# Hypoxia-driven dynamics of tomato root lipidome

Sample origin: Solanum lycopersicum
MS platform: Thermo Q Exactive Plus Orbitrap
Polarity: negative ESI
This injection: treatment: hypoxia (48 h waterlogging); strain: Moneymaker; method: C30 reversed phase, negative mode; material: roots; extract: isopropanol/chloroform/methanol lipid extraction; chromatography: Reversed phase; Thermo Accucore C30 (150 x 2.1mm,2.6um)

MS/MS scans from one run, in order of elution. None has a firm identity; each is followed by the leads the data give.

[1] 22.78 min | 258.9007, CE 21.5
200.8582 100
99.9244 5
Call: Likely inorganic or metal-containing ion. A better scan would help confirm this. Estimated probability 0.78.

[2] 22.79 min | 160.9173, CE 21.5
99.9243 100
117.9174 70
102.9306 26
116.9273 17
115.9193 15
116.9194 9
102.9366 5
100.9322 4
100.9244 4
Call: Likely inorganic or metal-containing ion. Estimated probability 0.80. The spectrum may be mixed.

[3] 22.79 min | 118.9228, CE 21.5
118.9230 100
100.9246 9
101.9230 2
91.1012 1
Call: Likely inorganic or metal-containing ion. A better scan would help confirm this. Estimated probability 0.78. The spectrum may be mixed.

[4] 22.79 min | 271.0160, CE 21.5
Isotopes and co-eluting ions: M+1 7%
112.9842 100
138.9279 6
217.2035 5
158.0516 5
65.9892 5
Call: Likely inorganic or metal-containing ion. Estimated probability 0.65.

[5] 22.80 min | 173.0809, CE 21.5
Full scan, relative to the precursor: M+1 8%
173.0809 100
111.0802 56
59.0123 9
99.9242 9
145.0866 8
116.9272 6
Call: Neutral losses: CO to 145.0866. Formula: undetermined. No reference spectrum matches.

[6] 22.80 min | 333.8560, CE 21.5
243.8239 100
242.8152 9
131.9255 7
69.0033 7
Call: Likely inorganic or metal-containing ion. A better scan would help confirm this. Estimated probability 0.78.

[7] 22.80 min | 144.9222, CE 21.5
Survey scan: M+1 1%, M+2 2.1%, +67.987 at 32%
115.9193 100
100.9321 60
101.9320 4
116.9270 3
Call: Likely inorganic or metal-containing ion. Estimated probability 0.80.

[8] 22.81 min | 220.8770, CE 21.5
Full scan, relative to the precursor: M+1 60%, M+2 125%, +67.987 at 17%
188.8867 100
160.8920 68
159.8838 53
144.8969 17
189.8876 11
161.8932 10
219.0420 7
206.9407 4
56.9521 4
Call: Likely inorganic or metal-containing ion. Estimated probability 0.80.

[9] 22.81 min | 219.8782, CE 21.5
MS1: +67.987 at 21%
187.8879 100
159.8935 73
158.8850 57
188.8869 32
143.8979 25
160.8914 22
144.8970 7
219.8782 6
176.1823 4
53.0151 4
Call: Likely inorganic or metal-containing ion. Estimated probability 0.80.

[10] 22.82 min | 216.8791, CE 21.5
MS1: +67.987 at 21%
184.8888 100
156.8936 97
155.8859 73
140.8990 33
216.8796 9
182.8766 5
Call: Likely inorganic or metal-containing ion. Estimated probability 0.80.

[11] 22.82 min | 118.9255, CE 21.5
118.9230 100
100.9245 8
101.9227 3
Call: Likely inorganic or metal-containing ion. A better scan would help confirm this. Estimated probability 0.78. The spectrum may be mixed.

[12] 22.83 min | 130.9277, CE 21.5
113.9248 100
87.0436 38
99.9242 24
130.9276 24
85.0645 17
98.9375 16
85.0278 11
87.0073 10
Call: Likely inorganic or metal-containing ion. Estimated probability 0.80.

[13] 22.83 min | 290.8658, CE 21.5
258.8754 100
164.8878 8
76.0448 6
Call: Likely inorganic or metal-containing ion. A better scan would help confirm this. Estimated probability 0.78.

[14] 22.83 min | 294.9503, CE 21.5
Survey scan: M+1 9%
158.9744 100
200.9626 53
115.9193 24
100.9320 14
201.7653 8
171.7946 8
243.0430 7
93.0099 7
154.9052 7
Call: Likely inorganic or metal-containing ion. Estimated probability 0.80.

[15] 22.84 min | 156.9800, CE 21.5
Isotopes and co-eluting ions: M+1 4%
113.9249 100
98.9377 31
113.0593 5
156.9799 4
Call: Likely inorganic or metal-containing ion. Estimated probability 0.80.

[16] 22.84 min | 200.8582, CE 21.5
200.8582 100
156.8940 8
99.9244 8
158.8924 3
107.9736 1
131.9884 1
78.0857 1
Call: Likely inorganic or metal-containing ion. Estimated probability 0.80.
